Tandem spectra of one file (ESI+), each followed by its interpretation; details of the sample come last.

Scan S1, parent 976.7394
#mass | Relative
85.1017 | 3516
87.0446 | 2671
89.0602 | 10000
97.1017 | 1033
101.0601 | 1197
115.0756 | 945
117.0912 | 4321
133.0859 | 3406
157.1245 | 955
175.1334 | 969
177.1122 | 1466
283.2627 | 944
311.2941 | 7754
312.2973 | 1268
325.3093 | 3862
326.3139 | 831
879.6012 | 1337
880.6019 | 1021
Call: Small ions: 101.0601 C5H9O2+, 97.1017 C7H13+, 89.0602 C4H9O2+, 87.0446 C4H7O2+, 85.1017 C6H13+. RT = 6.1 min

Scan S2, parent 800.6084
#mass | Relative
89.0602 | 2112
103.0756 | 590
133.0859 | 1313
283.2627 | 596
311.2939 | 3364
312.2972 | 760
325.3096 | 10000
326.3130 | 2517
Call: Ion C41H86NO13+, likely [M+NH4]+ of C41H82O13; structure open. Estimated probability 0.87. RT = 6.1 min.
Peaks:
  89.0602 = C4H9O2+
  103.0756 = C5H11O2+
  283.2627 = C18H35O2+
  311.2939 = C20H39O2+
  325.3096 = C21H41O2+

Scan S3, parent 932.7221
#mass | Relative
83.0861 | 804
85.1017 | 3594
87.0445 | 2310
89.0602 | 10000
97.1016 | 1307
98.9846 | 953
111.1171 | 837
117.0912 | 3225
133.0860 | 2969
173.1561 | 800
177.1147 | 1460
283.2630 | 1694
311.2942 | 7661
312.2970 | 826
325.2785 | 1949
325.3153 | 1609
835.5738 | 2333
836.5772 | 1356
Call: Best ion formula, uncertain: C48H102NO15+. A better scan would help confirm this. Estimated probability 0.70. RT = 6.1 min.
Peaks:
  83.0861 = C6H11+
  85.1017 = C6H13+
  87.0445 = C4H7O2+
  89.0602 = C4H9O2+
  97.1016 = C7H13+
  111.1171 = C8H15+
  117.0912 = C6H13O2+
  177.1147 = C11H15NO+•
  283.2630 = C18H35O2+
  311.2942 = C20H39O2+
  325.2785 = C23H35N+•

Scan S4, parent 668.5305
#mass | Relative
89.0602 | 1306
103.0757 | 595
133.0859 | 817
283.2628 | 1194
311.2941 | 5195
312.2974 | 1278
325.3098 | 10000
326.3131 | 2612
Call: Ranked ion formulas (unconfirmed): C35H74NO10+ (81% of fragment height). Small ions: 89.0602 C4H9O2+. RT = 6.1 min

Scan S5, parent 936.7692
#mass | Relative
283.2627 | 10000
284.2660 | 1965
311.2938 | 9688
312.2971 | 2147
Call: Likely CCCCCCCCCCCCCCCCCC(=O)OCCOCCOCCOCCOCCOCCOCCOCCOCCOC(=O)CCCCCCCCCCCCCCC or a close isomer (C52H102O12, [M+NH4]+). Class: Glycerolipids. Estimated probability 0.75. RT = 6.1 min.
Candidates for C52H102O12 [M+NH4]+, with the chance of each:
  CCCCCCCCCCCCCCCCCC(=O)OCCOCCOCCOCCOCCOCCOCCOCCOCCOC(=O)CCCCCCCCCCCCCCC, p=75%
  not listed, p=25%
Peaks:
  283.2627 = C18H35O2+
  311.2938 = C20H39O2+

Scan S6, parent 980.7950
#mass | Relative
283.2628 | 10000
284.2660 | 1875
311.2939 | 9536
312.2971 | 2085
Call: [M+NH4]+ of C54H106O13; a weak lead is CCCCCCCCCCCCCCCCCC(=O)OCCOCCOCCOCCOCCOCCOCCOCCOCCOCCOC(=O)CCCCCCCCCCCCCCC or something close to it. Class: Glycerolipids. Estimated probability 0.60. RT = 6.1 min.
Candidates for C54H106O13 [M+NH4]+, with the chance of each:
  CCCCCCCCCCCCCCCCCC(=O)OCCOCCOCCOCCOCCOCCOCCOCCOCCOCCOC(=O)CCCCCCCCCCCCCCC, p=60%
  not listed, p=40%
Peaks:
  283.2628 = C18H35O2+
  311.2939 = C20H39O2+

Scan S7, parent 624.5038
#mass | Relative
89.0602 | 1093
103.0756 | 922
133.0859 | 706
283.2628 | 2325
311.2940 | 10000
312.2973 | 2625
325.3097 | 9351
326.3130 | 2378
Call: Ion C33H70NO9+, likely [M+NH4]+ of C33H66O9; structure open. Estimated probability 0.87. RT = 6.1 min.
Candidates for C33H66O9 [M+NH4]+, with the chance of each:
  CCCCCCCCCCCCCCCCCC(=O)OCCOCCOCCOCCOCCOCCOCCOC, p=30%
  CCCCCCCCCCCCCCCCCCC(=O)OCCOCCOCCOCCOCCOCCOCCO (in silico), p=5%
  not listed, p=65%
Peaks:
  103.0756 = C5H11O2+
  283.2628 = C18H35O2+
  311.2940 = C20H39O2+
  325.3097 = C21H41O2+

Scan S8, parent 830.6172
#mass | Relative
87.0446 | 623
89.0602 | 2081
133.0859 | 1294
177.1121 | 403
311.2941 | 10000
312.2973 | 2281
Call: Likely CCCCCCCCCCCCCCCCCC(=O)OCCOCCOCCOCCOCCOCCOCCOCCOCCOCCOCCOCCO or a close isomer (C42H84O14, [M+NH4]+). Estimated probability 0.72. RT = 6.1 min.
Candidates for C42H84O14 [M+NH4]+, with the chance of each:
  CCCCCCCCCCCCCCCCCC(=O)OCCOCCOCCOCCOCCOCCOCCOCCOCCOCCOCCOCCO, p=72%
  not listed, p=28%
Peaks:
  87.0446 = C4H7O2+
  89.0602 = C4H9O2+
  177.1121 = C8H17O4+
  311.2941 = C20H39O2+

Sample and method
Source: Homo sapiens
Acquired on: Q Exactive
Preparation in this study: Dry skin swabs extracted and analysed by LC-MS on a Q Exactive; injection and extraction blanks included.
Material: skin swab, left hip (dry swab)
Clinical group: post rupture
Time: 12 days since placement
Project: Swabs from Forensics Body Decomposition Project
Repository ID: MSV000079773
